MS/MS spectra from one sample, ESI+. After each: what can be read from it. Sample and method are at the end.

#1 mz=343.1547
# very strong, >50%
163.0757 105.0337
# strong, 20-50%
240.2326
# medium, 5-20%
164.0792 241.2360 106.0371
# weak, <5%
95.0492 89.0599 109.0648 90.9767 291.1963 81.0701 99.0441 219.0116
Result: Tentatively Di(propylene glycol) dibenzoate, CC(COCC(C)OC(=O)c1ccccc1)OC(=O)c1ccccc1 (C20H22O5, [M+H]+). Likely class: Benzene and substituted derivatives. (p = 0.58). Observed at 4.1 min.
Candidates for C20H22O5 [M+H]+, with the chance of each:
Di(propylene glycol) dibenzoate, CC(COCC(C)OC(=O)c1ccccc1)OC(=O)c1ccccc1, p=58%
2-(2-benzoyloxypropoxy)propyl benzoate, CC(COC(=O)c1ccccc1)OCC(C)OC(=O)c1ccccc1, p=11%
3-(3-benzoyloxypropoxy)propyl benzoate, O=C(OCCCOCCCOC(=O)c1ccccc1)c1ccccc1, p=10%
2-(1-benzoyloxypropan-2-yloxy)propyl benzoate, CC(COC(=O)c1ccccc1)OC(C)COC(=O)c1ccccc1, p=9%
none of these, p=12%
Peak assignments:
105.0337 C7H5O+
163.0757 C10H11O2+

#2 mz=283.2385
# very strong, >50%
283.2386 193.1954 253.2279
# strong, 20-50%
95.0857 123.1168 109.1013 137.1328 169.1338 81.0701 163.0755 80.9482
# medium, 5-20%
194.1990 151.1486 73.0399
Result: Ion C16H31N2O2+, likely [M+H]+ of C16H30N2O2; structure open. (p = 0.83). Observed at 4.1 min.
Peak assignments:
73.0399 C2H5N2O+
81.0701 C6H9+
95.0857 C7H11+
109.1013 C8H13+
123.1168 C9H15+
137.1328 C10H17+
151.1486 C11H19+
169.1338 C9H17N2O+
193.1954 C14H25+ loss of C2H6N2O2
253.2279 C15H29N2O+ loss of CH2O
283.2386 C16H31N2O2+ precursor

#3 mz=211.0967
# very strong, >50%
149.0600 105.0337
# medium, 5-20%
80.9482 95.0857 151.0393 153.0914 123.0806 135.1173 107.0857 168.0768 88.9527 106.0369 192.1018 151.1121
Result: Ion C11H15O4+, likely [M+H]+ of C11H14O4; structure open. (p = 0.86). Observed at 4.1 min.
Candidates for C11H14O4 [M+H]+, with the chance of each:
2-(2-Hydroxyethoxy)ethyl benzoate, O=C(OCCOCCO)c1ccccc1, p=38%
2-(methoxymethoxy)ethyl benzoate, COCOCCOC(=O)c1ccccc1, p=27%
none of these, p=35%
Peak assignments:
95.0857 C7H11+
105.0337 C7H5O+
107.0857 C8H11+
123.0806 C8H11O+ loss of C3H4O3
149.0600 C9H9O2+ loss of C2H6O2
151.0393 C8H7O3+ loss of C3H8O
153.0914 C9H13O2+ loss of C2H2O2

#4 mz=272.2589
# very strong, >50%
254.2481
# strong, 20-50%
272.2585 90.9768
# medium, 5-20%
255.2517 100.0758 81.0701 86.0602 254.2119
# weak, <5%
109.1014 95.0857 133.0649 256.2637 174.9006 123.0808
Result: Ion C16H34NO2+, likely [M+H]+ of C16H33NO2; structure open. (p = 0.75). Observed at 4.2 min.
Candidates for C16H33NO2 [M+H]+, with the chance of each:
CCCCCCCCCCCCN1CCOC(O)C1 (in silico), p=11%
none of these, p=89%
Peak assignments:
81.0701 C6H9+
86.0602 C4H8NO+
95.0857 C7H11+
100.0758 C5H10NO+
109.1014 C8H13+
254.2481 C16H32NO+ loss of H2O
272.2585 C16H34NO2+ precursor

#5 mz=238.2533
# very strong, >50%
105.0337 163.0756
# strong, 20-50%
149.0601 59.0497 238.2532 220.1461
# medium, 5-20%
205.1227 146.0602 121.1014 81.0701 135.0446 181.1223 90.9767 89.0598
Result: Best ion formula, uncertain: C16H32N+. This spectrum alone may not be enough to confirm it. Some main peaks are unassigned, so the spectrum may be mixed. Observed at 4.2 min.

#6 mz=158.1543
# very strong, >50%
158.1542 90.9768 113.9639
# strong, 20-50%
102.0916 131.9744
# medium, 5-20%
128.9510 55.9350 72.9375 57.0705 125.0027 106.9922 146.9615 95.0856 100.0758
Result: Best ion formula, uncertain: C9H20NO+. A better scan would help confirm this. Some main peaks are unassigned, so the spectrum may be mixed. Observed at 4.3 min.

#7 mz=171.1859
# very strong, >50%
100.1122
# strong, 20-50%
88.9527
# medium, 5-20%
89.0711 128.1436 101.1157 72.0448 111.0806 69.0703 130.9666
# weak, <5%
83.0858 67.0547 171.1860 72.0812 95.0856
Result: Ion C10H23N2+, likely [M+H]+ of C10H22N2; structure open. (p = 0.81). Observed at 4.3 min.
Peak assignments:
67.0547 C5H7+
69.0703 C5H9+
83.0858 C6H11+ loss of C4H12N2
100.1122 C6H14N+ loss of C4H9N
128.1436 C8H18N+ loss of C2H5N
171.1860 C10H23N2+ precursor

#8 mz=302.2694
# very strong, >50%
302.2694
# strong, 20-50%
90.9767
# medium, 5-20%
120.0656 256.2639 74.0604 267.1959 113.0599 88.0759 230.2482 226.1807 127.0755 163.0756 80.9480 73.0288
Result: The ion is C17H36NO3+. A better scan would help confirm this. (p = 0.97). Observed at 4.3 min.
Peak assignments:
73.0288 C3H5O2+
74.0604 C3H8NO+
88.0759 C4H10NO+
113.0599 C6H9O2+
120.0656 C4H10NO3+
127.0755 C7H11O2+
230.2482 C14H32NO+ loss of C3H4O2
256.2639 C16H34NO+ loss of CH2O2
302.2694 C17H36NO3+ precursor

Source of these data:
Instrument: Q Exactive
Study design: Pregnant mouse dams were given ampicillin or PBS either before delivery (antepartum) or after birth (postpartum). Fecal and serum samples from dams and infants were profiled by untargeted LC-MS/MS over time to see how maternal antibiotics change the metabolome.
Sample: run type: blank; method: C18 positive mode DDA Q Exactive
Title: Maternal Infant Mouse Antibiotics
